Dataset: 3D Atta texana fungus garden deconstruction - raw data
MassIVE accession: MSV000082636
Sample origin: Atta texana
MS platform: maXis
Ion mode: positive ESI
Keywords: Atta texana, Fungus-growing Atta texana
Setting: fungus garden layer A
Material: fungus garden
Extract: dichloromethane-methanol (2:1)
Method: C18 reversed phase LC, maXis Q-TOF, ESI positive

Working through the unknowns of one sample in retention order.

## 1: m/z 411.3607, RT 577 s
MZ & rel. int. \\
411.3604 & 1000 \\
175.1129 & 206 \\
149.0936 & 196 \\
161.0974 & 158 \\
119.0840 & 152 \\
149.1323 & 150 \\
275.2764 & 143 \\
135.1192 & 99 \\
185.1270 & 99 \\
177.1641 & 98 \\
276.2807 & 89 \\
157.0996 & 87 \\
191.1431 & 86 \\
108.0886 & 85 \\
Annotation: Best ion formula, uncertain: C29H47O+.

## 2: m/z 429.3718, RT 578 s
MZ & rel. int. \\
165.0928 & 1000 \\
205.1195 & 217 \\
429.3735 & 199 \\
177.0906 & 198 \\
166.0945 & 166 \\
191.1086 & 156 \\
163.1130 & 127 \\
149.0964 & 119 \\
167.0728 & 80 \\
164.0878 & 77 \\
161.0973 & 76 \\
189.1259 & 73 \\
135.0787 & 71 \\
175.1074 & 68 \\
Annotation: Ion formula C29H49O2+; adduct and structure open. Some main peaks are unassigned, so the spectrum may be mixed.

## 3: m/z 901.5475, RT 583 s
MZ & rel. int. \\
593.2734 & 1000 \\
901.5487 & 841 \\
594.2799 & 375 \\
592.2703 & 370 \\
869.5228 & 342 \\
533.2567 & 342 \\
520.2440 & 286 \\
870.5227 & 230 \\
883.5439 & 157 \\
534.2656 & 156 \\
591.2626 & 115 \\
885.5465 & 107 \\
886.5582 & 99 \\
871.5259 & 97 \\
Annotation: Best ion formula, uncertain: C55H73N4O7+. Another ion of the same compound would help confirm this.
Annotated peaks: 901.5487 = C55H73N4O7+ precursor; 869.5228 = C54H69N4O6+ (CH4O lost); 593.2734 = C35H37N4O5+; 592.2703 = C37H38NO6+; 591.2626 = C35H35N4O5+; 533.2567 = C33H33N4O3+; 520.2440 = C29H34N3O6+

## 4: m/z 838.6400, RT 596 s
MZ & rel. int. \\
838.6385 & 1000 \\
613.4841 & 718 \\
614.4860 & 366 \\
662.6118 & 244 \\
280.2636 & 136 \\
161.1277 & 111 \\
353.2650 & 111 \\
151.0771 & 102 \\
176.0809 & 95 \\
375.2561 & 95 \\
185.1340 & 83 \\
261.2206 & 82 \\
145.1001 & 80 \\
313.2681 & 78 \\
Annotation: Best ion formula, uncertain: C46H89NNaO10+. Another ion of the same compound would help confirm this.

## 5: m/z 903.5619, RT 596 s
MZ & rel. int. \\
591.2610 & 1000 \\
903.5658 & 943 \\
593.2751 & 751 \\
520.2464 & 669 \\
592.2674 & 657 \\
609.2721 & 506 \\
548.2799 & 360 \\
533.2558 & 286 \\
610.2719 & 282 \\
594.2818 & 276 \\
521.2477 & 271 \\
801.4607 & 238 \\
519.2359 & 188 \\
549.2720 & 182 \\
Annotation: Ion C55H75N4O7+, likely [M+H]+ of C55H74N4O7; structure open. Class: Tetrapyrroles and derivatives. A better scan would help confirm this.
Annotated peaks: 903.5658 = C55H75N4O7+ precursor; 801.4607 = C49H61N4O6+; 609.2721 = C35H37N4O6+; 594.2818 = C37H40NO6+; 593.2751 = C35H37N4O5+; 592.2674 = C37H38NO6+; 591.2610 = C35H35N4O5+; 548.2799 = C36H38NO4+; 533.2558 = C33H33N4O3+

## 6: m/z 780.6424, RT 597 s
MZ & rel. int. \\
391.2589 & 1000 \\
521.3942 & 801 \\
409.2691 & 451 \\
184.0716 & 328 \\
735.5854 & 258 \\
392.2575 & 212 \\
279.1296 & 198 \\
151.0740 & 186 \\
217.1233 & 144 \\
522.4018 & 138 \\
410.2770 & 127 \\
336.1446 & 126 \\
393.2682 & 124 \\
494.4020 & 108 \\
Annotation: Neutral losses: C2H7N to 735.5854. No formula scored well. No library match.

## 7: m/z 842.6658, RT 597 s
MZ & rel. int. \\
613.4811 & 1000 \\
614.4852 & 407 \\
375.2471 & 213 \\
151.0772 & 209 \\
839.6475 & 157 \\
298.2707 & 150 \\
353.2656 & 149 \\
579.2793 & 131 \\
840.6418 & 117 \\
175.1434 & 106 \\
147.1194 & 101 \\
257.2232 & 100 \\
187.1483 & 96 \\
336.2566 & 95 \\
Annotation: Best ion formula, uncertain: C48H92NO10+. A better scan would help confirm this.

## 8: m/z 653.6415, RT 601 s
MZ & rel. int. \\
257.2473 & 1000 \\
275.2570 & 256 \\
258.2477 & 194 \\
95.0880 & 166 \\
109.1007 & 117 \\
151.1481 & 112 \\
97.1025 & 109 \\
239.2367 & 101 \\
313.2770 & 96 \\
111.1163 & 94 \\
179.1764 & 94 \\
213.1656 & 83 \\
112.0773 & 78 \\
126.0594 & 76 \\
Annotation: Best ion formula, uncertain: C42H85O4+.
Annotated peaks: 275.2570 = C16H35O3+; 257.2473 = C16H33O2+; 239.2367 = C16H31O+; 151.1481 = C11H19+; 111.1163 = C8H15+; 109.1007 = C8H13+

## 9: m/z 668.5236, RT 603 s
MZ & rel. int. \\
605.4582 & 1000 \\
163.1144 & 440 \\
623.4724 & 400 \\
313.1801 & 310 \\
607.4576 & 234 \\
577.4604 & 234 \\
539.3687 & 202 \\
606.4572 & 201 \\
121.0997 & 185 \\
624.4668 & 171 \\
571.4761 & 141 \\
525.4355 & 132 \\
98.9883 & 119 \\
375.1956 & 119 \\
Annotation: Best ion formula, uncertain: C42H70NO5+.
Annotated peaks: 607.4576 = C39H61NO4+•; 605.4582 = C40H61O4+ (C2H9NO lost); 577.4604 = C39H61O3+ (C3H9NO2 lost); 571.4761 = C40H61NO+•; 313.1801 = C20H25O3+

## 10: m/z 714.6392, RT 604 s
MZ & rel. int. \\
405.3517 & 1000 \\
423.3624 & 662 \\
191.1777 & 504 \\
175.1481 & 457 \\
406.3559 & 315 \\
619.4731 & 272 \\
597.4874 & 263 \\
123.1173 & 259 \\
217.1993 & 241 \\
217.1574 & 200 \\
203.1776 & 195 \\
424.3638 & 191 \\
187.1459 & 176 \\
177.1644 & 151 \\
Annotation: Ion C46H84NO4+, likely [M+NH4]+ of C46H80O4; structure open. Some main peaks are unassigned, so the spectrum may be mixed.

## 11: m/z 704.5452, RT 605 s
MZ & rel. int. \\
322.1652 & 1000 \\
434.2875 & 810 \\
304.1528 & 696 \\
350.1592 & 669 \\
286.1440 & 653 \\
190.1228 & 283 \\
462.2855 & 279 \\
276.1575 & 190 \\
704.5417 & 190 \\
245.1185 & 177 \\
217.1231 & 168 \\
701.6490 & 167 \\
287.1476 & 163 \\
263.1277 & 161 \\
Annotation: Ranked ion formulas (unconfirmed): C42H74NO7+ (score 0.78, explains 83%). Top candidate: [M+H]+ of C42H73NO7. Assuming C42H74NO7+: fragment formulas: 462.2855 C26H40NO6+, 434.2875 C25H40NO5+, 350.1592 C18H24NO6+, 322.1652 C17H24NO5+, 304.1528 C17H22NO4+, 286.1440 C17H20NO3+, 263.1277 C15H19O4+, 217.1231 C14H17O2+, 190.1228 C12H16NO+. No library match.

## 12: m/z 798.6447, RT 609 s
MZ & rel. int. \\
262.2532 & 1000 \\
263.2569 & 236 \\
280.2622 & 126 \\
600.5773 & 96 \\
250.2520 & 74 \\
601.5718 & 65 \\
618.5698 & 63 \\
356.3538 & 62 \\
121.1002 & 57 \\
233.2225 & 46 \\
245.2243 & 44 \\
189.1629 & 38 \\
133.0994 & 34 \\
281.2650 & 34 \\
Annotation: Tentatively the lipid HexCer 40:2;O3 (C46H87NO9, [M+H]+).
Annotated peaks: 601.5718 = C44H73+; 356.3538 = C22H46NO2+; 280.2622 = C18H34NO+; 262.2532 = C18H32N+; 250.2520 = C17H32N+; 121.1002 = C9H13+

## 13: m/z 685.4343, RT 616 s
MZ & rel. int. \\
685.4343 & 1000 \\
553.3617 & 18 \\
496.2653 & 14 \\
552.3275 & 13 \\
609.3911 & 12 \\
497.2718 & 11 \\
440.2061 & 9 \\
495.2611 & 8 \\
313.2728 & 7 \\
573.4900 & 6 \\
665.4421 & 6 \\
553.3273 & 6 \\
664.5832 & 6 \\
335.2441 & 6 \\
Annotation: Best ion formula, uncertain: C42H63NaO4P+. Another ion of the same compound would help confirm this.

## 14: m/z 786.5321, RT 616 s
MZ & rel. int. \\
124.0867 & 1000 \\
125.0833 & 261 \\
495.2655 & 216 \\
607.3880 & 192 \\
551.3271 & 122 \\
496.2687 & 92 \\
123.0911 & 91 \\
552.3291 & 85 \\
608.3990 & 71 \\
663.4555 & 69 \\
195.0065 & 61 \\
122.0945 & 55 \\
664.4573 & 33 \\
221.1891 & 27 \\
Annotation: Low-mass fragments fit 124.0867 C6H10N3+, 123.0911 C7H11N2+. No formula scored well. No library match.

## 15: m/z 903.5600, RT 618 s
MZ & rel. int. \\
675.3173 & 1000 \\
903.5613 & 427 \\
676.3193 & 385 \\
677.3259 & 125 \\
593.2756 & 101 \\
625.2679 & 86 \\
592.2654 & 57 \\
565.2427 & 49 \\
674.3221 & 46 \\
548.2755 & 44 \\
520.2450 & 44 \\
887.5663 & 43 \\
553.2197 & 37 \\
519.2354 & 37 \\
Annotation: Ion C55H75N4O7+, likely [M+H]+ of C55H74N4O7; structure open. A better scan would help confirm this.
Annotated peaks: 675.3173 = C40H43N4O6+; 674.3221 = C41H44N3O6+; 625.2679 = C35H37N4O7+; 593.2756 = C35H37N4O5+; 565.2427 = C33H33N4O5+; 548.2755 = C31H38N3O6+; 520.2450 = C29H34N3O6+

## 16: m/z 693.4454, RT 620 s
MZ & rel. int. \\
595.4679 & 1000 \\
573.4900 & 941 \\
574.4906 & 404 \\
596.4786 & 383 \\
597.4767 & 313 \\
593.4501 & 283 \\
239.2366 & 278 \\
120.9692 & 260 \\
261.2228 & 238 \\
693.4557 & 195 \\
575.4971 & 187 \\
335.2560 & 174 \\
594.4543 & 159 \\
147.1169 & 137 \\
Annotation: Ion formula C37H67NaO8P+; adduct and structure open. Another ion of the same compound would help confirm this.

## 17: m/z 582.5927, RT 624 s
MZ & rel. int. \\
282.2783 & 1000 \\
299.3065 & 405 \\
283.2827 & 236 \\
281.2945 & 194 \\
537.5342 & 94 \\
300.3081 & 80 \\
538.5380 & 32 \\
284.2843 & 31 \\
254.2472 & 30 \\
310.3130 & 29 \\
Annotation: [M+NH4]+ of C36H72N2O2; probably N-[2-(hexadecanoylamino)ethyl]octadecanamide, CCCCCCCCCCCCCCCCCC(=O)NCCNC(=O)CCCCCCCCCCCCCCC or a near isomer.
Annotated peaks: 537.5342 = C34H69N2O2+ (C2H7N lost); 299.3065 = C18H39N2O+; 282.2783 = C18H36NO+; 281.2945 = C18H37N2+
Ranked candidates for C36H72N2O2 [M+NH4]+: N-[2-(hexadecanoylamino)ethyl]octadecanamide, CCCCCCCCCCCCCCCCCC(=O)NCCNC(=O)CCCCCCCCCCCCCCC: 71%; other: 29%

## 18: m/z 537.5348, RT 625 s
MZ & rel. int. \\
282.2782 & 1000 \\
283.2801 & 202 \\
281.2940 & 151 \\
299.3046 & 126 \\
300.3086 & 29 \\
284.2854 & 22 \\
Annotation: [M+H]+ of C34H68N2O2; a weak lead is N-[2-(hexadecanoylamino)ethyl]hexadecanamide, CCCCCCCCCCCCCCCC(=O)NCCNC(=O)CCCCCCCCCCCCCCC or something close to it. Class: Fatty Acyls.
Annotated peaks: 299.3046 = C18H39N2O+; 282.2782 = C18H36NO+; 281.2940 = C18H37N2+
Ranked candidates for C34H68N2O2 [M+H]+: N-[2-(hexadecanoylamino)ethyl]hexadecanamide, CCCCCCCCCCCCCCCC(=O)NCCNC(=O)CCCCCCCCCCCCCCC: 68%; other: 32%

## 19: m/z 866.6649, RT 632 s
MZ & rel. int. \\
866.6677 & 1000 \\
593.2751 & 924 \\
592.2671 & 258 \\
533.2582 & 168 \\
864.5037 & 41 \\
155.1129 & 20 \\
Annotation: Best ion formula, uncertain: C48H93NNaO10+. Another ion of the same compound would help confirm this. Some main peaks are unassigned, so the spectrum may be mixed.

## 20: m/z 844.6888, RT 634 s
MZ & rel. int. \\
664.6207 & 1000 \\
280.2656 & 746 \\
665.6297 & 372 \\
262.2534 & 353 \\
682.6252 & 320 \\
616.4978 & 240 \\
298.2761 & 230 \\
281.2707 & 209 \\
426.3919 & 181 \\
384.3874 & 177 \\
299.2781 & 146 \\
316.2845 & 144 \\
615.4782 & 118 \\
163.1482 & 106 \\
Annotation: Likely the lipid HexCer 42:1;O4 (C48H93NO10, [M+H]+).
Annotated peaks: 682.6252 = C46H82O3+•; 664.6207 = C42H82NO4+; 426.3919 = C26H52NO3+; 316.2845 = C18H38NO3+; 262.2534 = C18H32N+; 163.1482 = C12H19+

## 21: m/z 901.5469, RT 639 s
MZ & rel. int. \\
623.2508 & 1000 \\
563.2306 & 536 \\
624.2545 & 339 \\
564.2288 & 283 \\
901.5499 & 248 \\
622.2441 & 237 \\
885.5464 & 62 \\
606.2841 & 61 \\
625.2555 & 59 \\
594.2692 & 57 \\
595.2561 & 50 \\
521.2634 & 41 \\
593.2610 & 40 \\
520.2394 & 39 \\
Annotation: Ion C55H73N4O7+, likely [M+H]+ of C55H72N4O7; structure open.
Annotated peaks: 901.5499 = C55H73N4O7+ precursor; 623.2508 = C35H35N4O7+; 622.2441 = C35H34N4O7+•; 606.2841 = C38H40NO6+; 595.2561 = C34H35N4O6+; 563.2306 = C33H31N4O5+; 521.2634 = C30H37N2O6+
Ranked candidates for C55H72N4O7 [M+H]+: C=CC1=C(C)C2=NC1=CC1=NC(=C(CC)C1=CO)C=c1[nH]c3c(c1C)C(=O)C(O)(C(=O)OC)C=3C1=NC(=C2)C(C)C1CCC(=O)OCC=C(C)CCCC(C)CCCC(C)CCCC(C)C: 21%; C=CC1=C(C)C2=NC1=CC1=NC(=CC3=NC4=C(C5=NC(=C2)C(C)C5CCC(=O)OCC=C(C)CCCC(C)CCCC(C)CCCC(C)C)C2(C(=O)OC)OOC2(O)C4=C3C)C(CC)=C1C: 10%; C=CC1=C(C)C2=NC1=CC1=NC(=CC3=NC4=C(C5=NC(=C2)C(C)C5CCC(=O)OCC=C(C)CCCC(C)CCCC(C)CCCC(C)C)C(O)(C(=O)OC)OC(=O)C4=C3C)C(CC)=C1C (in silico): 4%; other: 65%

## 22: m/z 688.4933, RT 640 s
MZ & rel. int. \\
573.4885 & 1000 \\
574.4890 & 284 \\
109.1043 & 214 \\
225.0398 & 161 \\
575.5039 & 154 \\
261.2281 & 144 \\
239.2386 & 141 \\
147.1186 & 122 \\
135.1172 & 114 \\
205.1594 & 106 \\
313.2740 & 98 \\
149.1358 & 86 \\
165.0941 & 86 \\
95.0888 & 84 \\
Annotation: Best ion formula, uncertain: C37H71NO8P+.

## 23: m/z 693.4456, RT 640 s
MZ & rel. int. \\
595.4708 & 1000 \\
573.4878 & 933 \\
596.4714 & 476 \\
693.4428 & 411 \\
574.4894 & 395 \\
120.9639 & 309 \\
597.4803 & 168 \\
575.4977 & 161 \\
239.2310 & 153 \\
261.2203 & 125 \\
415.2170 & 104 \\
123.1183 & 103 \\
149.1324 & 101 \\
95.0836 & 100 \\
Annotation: Neutral losses: H3PO4 to 595.4708. Low-mass fragments fit 149.1324 C11H17+. No formula scored well. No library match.

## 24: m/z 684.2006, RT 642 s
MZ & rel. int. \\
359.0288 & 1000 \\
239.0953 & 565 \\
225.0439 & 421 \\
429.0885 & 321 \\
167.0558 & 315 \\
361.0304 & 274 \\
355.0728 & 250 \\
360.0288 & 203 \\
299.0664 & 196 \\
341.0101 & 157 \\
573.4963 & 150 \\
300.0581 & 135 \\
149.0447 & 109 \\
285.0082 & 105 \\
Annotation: Likely siloxane background ion.

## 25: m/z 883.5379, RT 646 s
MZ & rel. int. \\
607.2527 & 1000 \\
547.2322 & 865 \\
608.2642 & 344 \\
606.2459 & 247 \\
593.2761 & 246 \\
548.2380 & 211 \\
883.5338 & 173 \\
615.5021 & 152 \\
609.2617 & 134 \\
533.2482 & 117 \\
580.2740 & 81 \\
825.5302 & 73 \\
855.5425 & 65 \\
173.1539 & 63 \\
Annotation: Ion C55H71N4O6+, likely [M+H]+ of C55H70N4O6; structure open. Class: Tetrapyrroles and derivatives.
Annotated peaks: 883.5338 = C55H71N4O6+ precursor; 855.5425 = C54H71N4O5+ (CO lost); 825.5302 = C53H69N4O4+ (C2H2O2 lost); 609.2617 = C41H37O5+; 607.2527 = C35H35N4O6+; 606.2459 = C35H34N4O6+•; 593.2761 = C35H37N4O5+; 547.2322 = C33H31N4O4+; 533.2482 = C39H33O2+; 173.1539 = C10H21O2+
Ranked candidates for C55H70N4O6 [M+H]+: C=CC1=C(C)C2=NC1=CC1=NC(=C(CC)C1=CO)C=C1N=C3C(=C1C)C(=O)C(C(=O)OC)C3=C1NC(=C2)C(C)C1CCC(=O)OCC=C(C)CCCC(C)CCCC1(C)CCC1C(C)C: 8%; C=Cc1c(C)c2cc3nc(c4c5[nH]c(cc6nc(cc1[nH]2)C(C=O)=C6CC)c(C)c5C(=O)C4C(=O)OC)C(CCC(=O)OCC=C(C)CCCC(C)CCCC(C)CCC=C(C)C)C3C (in silico): 3%; C=CC1=C(C)C2=NC1=CC1=NC(=CC3=NC4=C(C5=NC(=C2)C(C)C5CCC(=O)OCC=C(C)CCCC(C)CCCC(C)CCC=C(C)C)C(O)(C(=O)OC)C(=O)C4=C3C)C(CC)=C1C (in silico): 3%; other: 86%

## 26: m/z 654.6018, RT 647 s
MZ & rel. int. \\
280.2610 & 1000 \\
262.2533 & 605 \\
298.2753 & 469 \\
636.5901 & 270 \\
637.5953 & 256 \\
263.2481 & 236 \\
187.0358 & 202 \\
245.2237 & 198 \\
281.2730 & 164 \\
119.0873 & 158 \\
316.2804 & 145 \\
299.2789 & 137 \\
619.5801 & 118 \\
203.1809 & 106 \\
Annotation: Ion formula C40H80NO5+; adduct and structure open.

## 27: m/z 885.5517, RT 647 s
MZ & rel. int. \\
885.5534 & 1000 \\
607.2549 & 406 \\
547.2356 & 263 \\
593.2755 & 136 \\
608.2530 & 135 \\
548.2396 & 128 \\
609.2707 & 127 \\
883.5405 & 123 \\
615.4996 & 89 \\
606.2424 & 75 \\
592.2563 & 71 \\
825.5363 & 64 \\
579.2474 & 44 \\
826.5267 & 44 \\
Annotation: Ion C55H73N4O6+, likely [M+H]+ of C55H72N4O6; structure open. Class: Tetrapyrroles and derivatives.
Annotated peaks: 885.5534 = C55H73N4O6+ precursor; 826.5267 = C54H70N2O5+•; 609.2707 = C35H37N4O6+; 607.2549 = C35H35N4O6+; 593.2755 = C35H37N4O5+; 592.2563 = C36H36N2O6+•; 579.2474 = C35H35N2O6+; 547.2356 = C33H31N4O4+
Ranked candidates for C55H72N4O6 [M+H]+: Pheophytin-b, C=Cc1c(C)c2cc3nc(c4c5[nH]c(cc6nc(cc1[nH]2)C(C=O)=C6CC)c(C)c5C(=O)C4C(=O)OC)C(CCC(=O)OCC=C(C)CCCC(C)CCCC(C)CCCC(C)C)C3C: 20%; C=CC1=C(C)c2cc3[nH]c(c4c5nc(cc6[nH]c(cc1n2)c(C=O)c6CC)C(C)=C5C(=O)C4C(=O)OC)C(CCC(=O)OCC=C(C)CCCC(C)CCCC(C)CCCC(C)C)C3C: 10%; CCC1=C(C)c2cc3[nH]c(cc4nc(c5c6[nH]c(cc1n2)c(C)c6C(O)=C5C(=O)OC)C(CCC(=O)OCC=C(C)CCCC(C)CCCC(C)CCCC(C)C)=C4C)c(C)c3C(C)=O: 4%; CCC1=C(C)c2cc3[nH]c(cc4nc(c5c6[nH]c(cc1n2)c(C)c6C(=O)C=5C(=O)OC)C(CCC(=O)OCC=C(C)CCCC(C)CCCC(C)CCCC(C)C)=C4C)c(C)c3=C(C)O: 3%; C=CC1=C(CO)c2cc3[nH]c(cc4nc(c5c6[nH]c(cc1n2)c(C)c6C(O)=C5C(=O)OC)C(CCC(=O)OCC=C(C)CCCC(C)CCCC(C)CCCC(C)C)C4C)c(C)c3C=C: 3%; other: 60%

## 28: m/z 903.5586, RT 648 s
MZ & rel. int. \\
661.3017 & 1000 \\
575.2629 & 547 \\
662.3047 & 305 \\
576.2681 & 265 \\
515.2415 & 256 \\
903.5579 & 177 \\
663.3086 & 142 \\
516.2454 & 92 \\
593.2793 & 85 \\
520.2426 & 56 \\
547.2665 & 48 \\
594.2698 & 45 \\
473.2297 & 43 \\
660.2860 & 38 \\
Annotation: Best ion formula, uncertain: C55H75N4O7+. A better scan would help confirm this.
Annotated peaks: 903.5579 = C55H75N4O7+ precursor; 661.3017 = C39H41N4O6+; 575.2629 = C35H35N4O4+; 547.2665 = C33H39O7+; 520.2426 = C29H34N3O6+

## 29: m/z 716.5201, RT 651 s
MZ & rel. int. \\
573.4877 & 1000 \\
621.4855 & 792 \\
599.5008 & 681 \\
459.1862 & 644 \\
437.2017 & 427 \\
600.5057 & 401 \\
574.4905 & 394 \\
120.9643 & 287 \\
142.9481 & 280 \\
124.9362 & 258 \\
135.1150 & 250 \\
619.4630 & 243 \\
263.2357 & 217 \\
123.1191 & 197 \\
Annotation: No formula scored well. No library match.
